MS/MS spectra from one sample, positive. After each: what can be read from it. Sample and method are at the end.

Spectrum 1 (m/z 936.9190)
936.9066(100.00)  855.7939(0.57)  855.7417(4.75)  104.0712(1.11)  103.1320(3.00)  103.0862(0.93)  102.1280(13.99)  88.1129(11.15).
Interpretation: By mass alone: 104.0712 C4H10NO2+, 103.0862 C4H11N2O+, 102.1280 C6H16N+, 88.1129 C5H14N+. Retention 10.6 min.

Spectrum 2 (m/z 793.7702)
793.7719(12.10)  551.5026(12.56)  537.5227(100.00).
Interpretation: Composition C51H101O5+; not identified further. Likely class: Glycerolipids. Estimated probability 0.99. Retention 10.9 min.
Peak assignments: 537.5227 C35H69O3+ | 551.5026 C35H67O4+ | 793.7719 C51H101O5+ precursor

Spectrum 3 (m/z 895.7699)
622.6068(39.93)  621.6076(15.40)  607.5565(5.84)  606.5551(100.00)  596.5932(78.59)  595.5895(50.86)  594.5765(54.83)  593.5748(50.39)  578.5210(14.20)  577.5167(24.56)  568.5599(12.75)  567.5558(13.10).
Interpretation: Best ion formula, uncertain: C56H104NaO6+. Retention 10.7 min.
Peak assignments: 568.5599 C40H72O+• | 594.5765 C42H74O+• | 622.6068 C44H78O+•

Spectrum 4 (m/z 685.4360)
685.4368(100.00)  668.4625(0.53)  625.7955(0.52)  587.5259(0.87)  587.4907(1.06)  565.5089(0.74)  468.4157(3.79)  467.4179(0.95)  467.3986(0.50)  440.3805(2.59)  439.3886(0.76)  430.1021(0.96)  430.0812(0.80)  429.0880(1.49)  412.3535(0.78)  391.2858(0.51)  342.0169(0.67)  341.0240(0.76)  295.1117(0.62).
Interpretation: Best ion formula, uncertain: C42H63NaO4P+. This ion alone may not settle the call. Retention 12.4 min.

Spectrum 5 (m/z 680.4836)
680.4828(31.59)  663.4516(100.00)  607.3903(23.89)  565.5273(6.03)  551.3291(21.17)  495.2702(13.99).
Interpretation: Likely Tris(2,4-di-tert-butylphenyl)phosphate, CC(C)(C)c1ccc(OP(=O)(Oc2ccc(C(C)(C)C)cc2C(C)(C)C)Oc2ccc(C(C)(C)C)cc2C(C)(C)C)c(C(C)(C)C)c1 or a close isomer (C42H63O4P, [M+NH4]+). Likely class: Organic phosphoric acids and derivatives. Estimated probability 0.78. Retention 11.4 min.
Peak assignments: 551.3291 C34H48O4P+ | 607.3903 C38H56O4P+ (C4H11N lost) | 663.4516 C42H64O4P+ (NH3 lost) | 680.4828 C42H67NO4P+ precursor
Structure candidates for C42H63O4P [M+NH4]+, most likely first: Tris(2,4-di-tert-butylphenyl)phosphate, CC(C)(C)c1ccc(OP(=O)(Oc2ccc(C(C)(C)C)cc2C(C)(C)C)Oc2ccc(C(C)(C)C)cc2C(C)(C)C)c(C(C)(C)C)c1 (0.36) | tris(3,5-ditert-butylphenyl) phosphate, CC(C)(C)c1cc(OP(=O)(Oc2cc(C(C)(C)C)cc(C(C)(C)C)c2)Oc2cc(C(C)(C)C)cc(C(C)(C)C)c2)cc(C(C)(C)C)c1 (0.04) | other (0.60)

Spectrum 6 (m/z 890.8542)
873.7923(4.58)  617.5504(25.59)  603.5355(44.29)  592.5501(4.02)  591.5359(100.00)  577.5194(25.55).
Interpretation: Best ion formula, uncertain: C57H112NO5+. Retention 10.6 min.
Peak assignments: 577.5194 C37H69O4+ | 591.5359 C38H71O4+

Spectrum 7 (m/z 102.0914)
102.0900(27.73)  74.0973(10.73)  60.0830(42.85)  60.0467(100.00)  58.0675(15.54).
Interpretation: Best ion formula, uncertain: C5H12NO+. Retention 11.3 min.

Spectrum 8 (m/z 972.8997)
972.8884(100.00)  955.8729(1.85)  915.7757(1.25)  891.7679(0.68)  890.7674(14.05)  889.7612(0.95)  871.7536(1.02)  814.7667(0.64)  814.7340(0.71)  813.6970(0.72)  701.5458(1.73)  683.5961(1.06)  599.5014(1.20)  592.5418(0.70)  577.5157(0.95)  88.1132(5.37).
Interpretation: Best ion formula, uncertain: C62H118NO6+. Retention 10.7 min.

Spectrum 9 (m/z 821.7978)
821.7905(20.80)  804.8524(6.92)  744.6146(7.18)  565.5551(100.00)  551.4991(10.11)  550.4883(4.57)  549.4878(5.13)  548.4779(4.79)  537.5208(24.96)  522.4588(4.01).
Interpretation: Best ion formula, uncertain: C53H105O5+. Retention 11.2 min.
Peak assignments: 537.5208 C35H69O3+ | 565.5551 C37H73O3+ | 821.7905 C53H105O5+ precursor

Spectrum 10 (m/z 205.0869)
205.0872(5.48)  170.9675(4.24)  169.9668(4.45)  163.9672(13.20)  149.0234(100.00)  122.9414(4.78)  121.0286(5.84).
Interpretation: Likely Monobutyl phthalate, CCCCOC(=O)c1ccccc1C(=O)O or a close isomer (C12H14O4, [M+H-H2O]+). Likely class: Benzene and substituted derivatives. Estimated probability 0.83. Retention 11.3 min.
Peak assignments: 121.0286 C7H5O2+ (C5H8O lost) | 149.0234 C8H5O3+ (C4H8 lost) | 205.0872 C12H13O3+ precursor
Structure candidates for C12H14O4 [M+H-H2O]+, most likely first: Monobutyl phthalate, CCCCOC(=O)c1ccccc1C(=O)O (0.40) | other (0.60)

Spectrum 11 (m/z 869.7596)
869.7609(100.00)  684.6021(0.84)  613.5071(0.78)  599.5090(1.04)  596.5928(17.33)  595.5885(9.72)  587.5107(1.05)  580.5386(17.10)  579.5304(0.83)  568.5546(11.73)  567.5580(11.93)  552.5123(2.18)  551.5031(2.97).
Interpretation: Composition C54H102NaO6+; not identified further. This ion alone may not settle the call. Retention 10.7 min.

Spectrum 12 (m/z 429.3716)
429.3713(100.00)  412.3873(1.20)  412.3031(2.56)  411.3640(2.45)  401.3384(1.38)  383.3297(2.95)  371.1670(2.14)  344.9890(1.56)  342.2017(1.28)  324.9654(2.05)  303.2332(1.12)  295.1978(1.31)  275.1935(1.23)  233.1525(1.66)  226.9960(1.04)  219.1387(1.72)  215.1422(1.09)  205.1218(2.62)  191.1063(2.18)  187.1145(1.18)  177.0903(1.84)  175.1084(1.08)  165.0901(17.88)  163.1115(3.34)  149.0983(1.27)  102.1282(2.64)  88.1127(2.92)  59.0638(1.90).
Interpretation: Ranked ion formulas (unconfirmed): C24H49N2O4+ (score 0.16, explains 56%). Neutral losses: C2H6O to 383.3297. By mass alone: 102.1282 C6H16N+, 88.1127 C5H14N+. Retention 11.6 min.

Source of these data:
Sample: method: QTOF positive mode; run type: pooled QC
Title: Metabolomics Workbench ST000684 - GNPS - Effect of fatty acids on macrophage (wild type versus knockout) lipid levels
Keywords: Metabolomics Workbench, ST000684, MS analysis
